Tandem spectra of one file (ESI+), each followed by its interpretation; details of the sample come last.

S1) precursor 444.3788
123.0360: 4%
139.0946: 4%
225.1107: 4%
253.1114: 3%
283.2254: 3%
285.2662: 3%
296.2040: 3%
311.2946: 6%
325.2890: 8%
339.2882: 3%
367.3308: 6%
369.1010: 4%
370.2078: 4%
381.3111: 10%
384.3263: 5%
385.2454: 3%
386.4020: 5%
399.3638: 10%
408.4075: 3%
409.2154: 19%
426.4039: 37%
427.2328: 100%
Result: Reads as siloxane background ion. This scan alone may not settle the call. tR 595 s.

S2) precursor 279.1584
95.0853: 15% (C7H11+)
107.0854: 7% (C8H11+)
109.1010: 17% (C8H13+)
121.1008: 9% (C9H13+)
123.0804: 12% (C8H11O+)
123.1166: 10% (C9H15+)
135.1167: 9% (C10H15+)
137.0961: 21% (C9H13O+)
137.1323: 8% (C10H17+)
139.1116: 9% (C9H15O+)
149.0232: 62% (C8H5O3+)
149.1329: 7% (C11H17+)
151.1118: 8% (C10H15O+)
191.1047: 11%
221.1161: 8% (C13H17O3+)
243.1382: 9% (C16H19O2+)
243.2109: 8%
261.1104: 8%
261.1465: 12%
261.1843: 11%
261.2211: 18%
279.1566: 100% (precursor)
Result: Ion C16H23O4+, likely [M+H]+ of C16H22O4; structure open. tR 707 s.
Structure candidates for C16H22O4 [M+H]+, most likely first: Dibutyl phthalate, CCCCOC(=O)c1ccccc1C(=O)OCCCC: 0.30; Diisobutyl phthalate, CC(C)COC(=O)c1ccccc1C(=O)OCC(C)C: 0.07; MEHP, CCCCC(CC)COC(=O)c1ccccc1C(=O)O: 0.06; Octyl hydrogen phthalate, CCCCCCCCOC(=O)c1ccccc1C(=O)O: 0.05; not listed: 0.52

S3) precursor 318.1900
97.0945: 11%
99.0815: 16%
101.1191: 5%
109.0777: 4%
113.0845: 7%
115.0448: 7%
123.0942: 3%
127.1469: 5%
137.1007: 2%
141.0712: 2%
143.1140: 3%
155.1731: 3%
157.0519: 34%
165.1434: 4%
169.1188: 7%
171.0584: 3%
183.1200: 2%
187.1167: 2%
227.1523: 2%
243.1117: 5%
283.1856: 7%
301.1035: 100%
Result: Ion formula C15H28NO6+; adduct and structure open. This scan alone may not settle the call. Some main peaks are unassigned, so the spectrum may be mixed. tR 606 s.

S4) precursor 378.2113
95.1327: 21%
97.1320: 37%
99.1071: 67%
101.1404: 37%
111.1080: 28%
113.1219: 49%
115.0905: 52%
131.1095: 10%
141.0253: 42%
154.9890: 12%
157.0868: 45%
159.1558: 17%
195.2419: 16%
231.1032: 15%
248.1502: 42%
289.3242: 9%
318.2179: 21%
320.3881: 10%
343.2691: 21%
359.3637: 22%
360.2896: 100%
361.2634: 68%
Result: Tentative composition C17H32NO8+. This scan alone may not settle the call. tR 600 s.

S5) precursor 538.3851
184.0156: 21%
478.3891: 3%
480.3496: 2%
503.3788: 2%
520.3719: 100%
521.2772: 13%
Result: Ion formula C27H57NO7P+; adduct and structure open. This scan alone may not settle the call. tR 613 s.

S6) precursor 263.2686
95.0851: 2%
104.9920: 12%
109.1008: 3%
121.1010: 2%
123.0802: 4%
123.1167: 3%
132.1381: 100% (C7H18NO+)
137.0958: 3%
151.0749: 2%
175.1116: 2%
203.1068: 3%
203.1421: 2%
217.1217: 3%
217.1584: 3%
227.1430: 2%
245.1165: 4%
245.1536: 6%
245.1890: 3%
245.2262: 4%
Result: Tentative composition C14H35N2O2+. tR 721 s.

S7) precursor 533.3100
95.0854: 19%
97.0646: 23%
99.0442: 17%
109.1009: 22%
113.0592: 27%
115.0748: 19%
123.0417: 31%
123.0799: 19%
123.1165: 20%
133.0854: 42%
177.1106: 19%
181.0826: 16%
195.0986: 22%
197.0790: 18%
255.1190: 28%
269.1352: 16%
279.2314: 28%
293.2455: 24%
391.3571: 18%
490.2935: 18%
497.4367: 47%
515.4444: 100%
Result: Tentative composition C30H45O8+. This scan alone may not settle the call. tR 688 s.

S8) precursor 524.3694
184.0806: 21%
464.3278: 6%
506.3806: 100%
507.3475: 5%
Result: Ion formula C26H55NO7P+; adduct and structure open. Some main peaks are unassigned, so the spectrum may be mixed. tR 576 s.

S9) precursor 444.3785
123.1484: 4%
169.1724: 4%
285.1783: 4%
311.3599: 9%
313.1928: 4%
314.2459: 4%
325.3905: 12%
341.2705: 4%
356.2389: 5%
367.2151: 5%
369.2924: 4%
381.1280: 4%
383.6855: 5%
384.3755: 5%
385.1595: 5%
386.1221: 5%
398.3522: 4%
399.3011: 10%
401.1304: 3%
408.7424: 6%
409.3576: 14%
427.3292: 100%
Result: Reads as siloxane background ion. This scan alone may not settle the call. tR 628 s.

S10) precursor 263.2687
95.0850: 3%
104.9919: 12%
109.0647: 2%
109.1007: 3%
121.1008: 3%
123.0801: 4%
123.1164: 3%
132.1380: 100% (C7H18NO+)
137.0958: 4%
151.1112: 2%
175.1114: 3%
189.1274: 2%
203.1059: 3%
205.0850: 3%
205.1221: 2%
217.1221: 3%
217.1581: 3%
245.1165: 5%
245.1530: 7%
245.1893: 3%
245.2258: 7%
Result: Tentative composition C14H35N2O2+. tR 625 s.

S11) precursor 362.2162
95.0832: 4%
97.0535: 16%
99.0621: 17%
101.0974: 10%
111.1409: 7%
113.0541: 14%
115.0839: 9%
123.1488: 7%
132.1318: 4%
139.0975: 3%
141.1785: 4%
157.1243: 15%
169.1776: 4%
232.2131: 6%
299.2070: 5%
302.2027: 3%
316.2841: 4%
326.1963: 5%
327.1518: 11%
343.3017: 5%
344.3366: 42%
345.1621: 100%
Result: Ion formula C17H32NO7+; adduct and structure open. This scan alone may not settle the call. tR 602 s.

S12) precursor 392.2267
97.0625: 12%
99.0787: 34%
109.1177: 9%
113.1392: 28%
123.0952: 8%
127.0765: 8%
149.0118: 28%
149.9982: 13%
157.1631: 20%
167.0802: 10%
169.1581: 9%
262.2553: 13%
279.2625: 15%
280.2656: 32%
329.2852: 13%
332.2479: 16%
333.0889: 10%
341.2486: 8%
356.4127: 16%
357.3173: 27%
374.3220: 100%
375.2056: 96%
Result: Tentative composition C18H34NO8+. This scan alone may not settle the call. tR 616 s.

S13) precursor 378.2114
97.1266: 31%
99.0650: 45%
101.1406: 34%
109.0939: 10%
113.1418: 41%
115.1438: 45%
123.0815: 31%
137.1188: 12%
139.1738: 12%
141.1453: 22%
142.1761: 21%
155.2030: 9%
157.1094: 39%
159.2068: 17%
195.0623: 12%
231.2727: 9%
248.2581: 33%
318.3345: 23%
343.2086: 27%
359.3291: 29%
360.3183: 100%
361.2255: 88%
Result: Tentative composition C17H32NO8+. This scan alone may not settle the call. tR 579 s.

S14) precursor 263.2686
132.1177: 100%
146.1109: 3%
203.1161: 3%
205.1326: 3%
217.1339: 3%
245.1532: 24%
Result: Tentative composition C14H35N2O2+. This scan alone may not settle the call. Some main peaks are unassigned, so the spectrum may be mixed. tR 679 s.

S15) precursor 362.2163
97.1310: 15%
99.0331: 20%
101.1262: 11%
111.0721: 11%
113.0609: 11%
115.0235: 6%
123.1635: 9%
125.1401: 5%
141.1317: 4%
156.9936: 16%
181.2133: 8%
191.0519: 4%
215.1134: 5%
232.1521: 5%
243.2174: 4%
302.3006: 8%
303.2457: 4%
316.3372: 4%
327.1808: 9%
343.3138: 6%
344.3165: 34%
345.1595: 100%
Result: Ion formula C17H32NO7+; adduct and structure open. This scan alone may not settle the call. tR 692 s.

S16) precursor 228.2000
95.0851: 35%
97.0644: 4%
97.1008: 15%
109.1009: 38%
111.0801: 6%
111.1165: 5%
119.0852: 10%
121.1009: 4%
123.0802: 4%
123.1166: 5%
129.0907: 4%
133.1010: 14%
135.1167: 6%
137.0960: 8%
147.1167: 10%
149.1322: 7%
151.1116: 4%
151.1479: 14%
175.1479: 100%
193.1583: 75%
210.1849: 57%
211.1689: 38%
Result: No formula scored well. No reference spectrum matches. tR 624 s.

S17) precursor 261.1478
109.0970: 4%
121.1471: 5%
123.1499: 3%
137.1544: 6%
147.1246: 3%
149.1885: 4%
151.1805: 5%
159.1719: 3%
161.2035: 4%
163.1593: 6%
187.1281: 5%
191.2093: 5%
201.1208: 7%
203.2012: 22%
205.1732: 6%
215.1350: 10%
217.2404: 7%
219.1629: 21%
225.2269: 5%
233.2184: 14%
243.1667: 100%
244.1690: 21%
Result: Ion formula C16H21O3+; adduct and structure open. This scan alone may not settle the call. Some main peaks are unassigned, so the spectrum may be mixed. tR 714 s.

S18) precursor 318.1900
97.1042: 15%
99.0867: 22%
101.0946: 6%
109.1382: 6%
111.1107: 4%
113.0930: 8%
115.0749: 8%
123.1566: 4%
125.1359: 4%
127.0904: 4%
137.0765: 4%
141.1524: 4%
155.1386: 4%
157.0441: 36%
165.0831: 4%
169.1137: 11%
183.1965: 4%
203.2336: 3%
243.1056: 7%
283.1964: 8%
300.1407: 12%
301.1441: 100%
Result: Ion formula C15H28NO6+; adduct and structure open. This scan alone may not settle the call. Some main peaks are unassigned, so the spectrum may be mixed. tR 586 s.

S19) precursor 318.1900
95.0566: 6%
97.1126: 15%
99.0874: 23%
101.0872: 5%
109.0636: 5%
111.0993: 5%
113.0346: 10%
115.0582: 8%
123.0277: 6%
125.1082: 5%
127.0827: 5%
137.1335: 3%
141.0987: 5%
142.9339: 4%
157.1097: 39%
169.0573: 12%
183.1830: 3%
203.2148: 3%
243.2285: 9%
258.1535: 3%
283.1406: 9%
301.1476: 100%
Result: Ion formula C15H28NO6+; adduct and structure open. This scan alone may not settle the call. Some main peaks are unassigned, so the spectrum may be mixed. tR 653 s.

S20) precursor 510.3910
104.1067: 100% (C5H14NO+)
124.9996: 4%
184.0731: 21% (C5H15NO4P+)
510.3906: 66% (precursor)
Result: Likely the lipid LPC O-18:0 (C26H56NO6P, [M+H]+). tR 604 s.

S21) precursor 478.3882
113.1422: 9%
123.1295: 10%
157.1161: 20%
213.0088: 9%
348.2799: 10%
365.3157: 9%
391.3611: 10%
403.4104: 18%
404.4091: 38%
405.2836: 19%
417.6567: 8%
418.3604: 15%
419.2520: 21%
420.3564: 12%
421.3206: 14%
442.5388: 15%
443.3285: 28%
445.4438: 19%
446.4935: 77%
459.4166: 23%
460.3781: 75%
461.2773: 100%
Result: Tentative composition C29H52NO4+. Some main peaks are unassigned, so the spectrum may be mixed. tR 709 s.

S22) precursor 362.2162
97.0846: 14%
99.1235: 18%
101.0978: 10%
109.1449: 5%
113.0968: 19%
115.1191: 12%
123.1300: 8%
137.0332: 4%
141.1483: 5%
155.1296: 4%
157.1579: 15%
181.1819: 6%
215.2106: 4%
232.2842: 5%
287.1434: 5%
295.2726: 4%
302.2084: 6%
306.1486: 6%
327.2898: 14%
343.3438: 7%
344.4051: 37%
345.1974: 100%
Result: Ion formula C17H32NO7+; adduct and structure open. This scan alone may not settle the call. tR 639 s.

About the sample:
Instrument: LTQ Velos ETD
Preparation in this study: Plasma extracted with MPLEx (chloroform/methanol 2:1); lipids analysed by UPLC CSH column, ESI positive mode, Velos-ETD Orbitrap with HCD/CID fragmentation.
Method: LC-MS/MS lipidomics, positive mode
Run type: pooled QC
Title: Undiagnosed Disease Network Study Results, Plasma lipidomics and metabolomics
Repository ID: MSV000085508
